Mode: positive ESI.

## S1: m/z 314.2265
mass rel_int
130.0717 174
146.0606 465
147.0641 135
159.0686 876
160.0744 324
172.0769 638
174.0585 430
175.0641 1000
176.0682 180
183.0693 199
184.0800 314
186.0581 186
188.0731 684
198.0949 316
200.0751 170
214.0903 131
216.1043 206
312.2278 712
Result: Reads as magnesium adduct ion (MgC16H31N2ONa+). Confidence 0.61. It comes off at 297 s.

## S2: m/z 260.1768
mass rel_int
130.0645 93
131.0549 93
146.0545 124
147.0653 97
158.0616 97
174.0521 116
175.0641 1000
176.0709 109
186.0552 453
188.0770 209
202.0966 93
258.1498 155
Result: Reads as calcium adduct ion (CaC11H28N2O2+). Confidence 0.64. It comes off at 303 s.

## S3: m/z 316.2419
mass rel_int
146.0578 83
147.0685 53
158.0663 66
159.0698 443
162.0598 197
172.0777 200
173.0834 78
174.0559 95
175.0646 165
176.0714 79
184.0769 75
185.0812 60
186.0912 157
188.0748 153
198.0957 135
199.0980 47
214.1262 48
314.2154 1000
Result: Reads as calcium adduct ion (CaC15H36N2O2+). A better scan would help confirm this. Confidence 0.58. It comes off at 307 s.

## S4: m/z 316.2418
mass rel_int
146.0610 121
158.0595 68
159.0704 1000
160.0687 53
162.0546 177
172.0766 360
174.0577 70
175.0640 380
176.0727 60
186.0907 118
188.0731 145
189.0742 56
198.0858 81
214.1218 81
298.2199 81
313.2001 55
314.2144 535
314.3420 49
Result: Reads as calcium adduct ion (CaC15H36N2O2+). A better scan would help confirm this. Confidence 0.64. It comes off at 313 s.

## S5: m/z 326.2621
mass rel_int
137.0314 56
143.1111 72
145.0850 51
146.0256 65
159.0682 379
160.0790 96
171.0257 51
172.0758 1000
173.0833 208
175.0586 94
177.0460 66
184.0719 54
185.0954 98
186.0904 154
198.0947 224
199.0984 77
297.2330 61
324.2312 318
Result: Reads as calcium adduct ion (CaC17H38N2O+). Confidence 0.68. It comes off at 320 s.

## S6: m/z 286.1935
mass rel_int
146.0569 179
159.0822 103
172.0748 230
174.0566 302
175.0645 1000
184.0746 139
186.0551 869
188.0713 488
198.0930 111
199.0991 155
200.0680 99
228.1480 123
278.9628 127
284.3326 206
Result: Reads as calcium adduct ion (CaC13H30N2O2+). Confidence 0.50. It comes off at 417 s.

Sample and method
Sample origin: Pseudomonas aeruginosa
Mass spectrometer: microTOF LC
Preparation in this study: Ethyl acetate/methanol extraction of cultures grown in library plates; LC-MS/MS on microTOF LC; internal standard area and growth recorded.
Extract: ethyl acetate/methanol
Strain: PA14
Genotype: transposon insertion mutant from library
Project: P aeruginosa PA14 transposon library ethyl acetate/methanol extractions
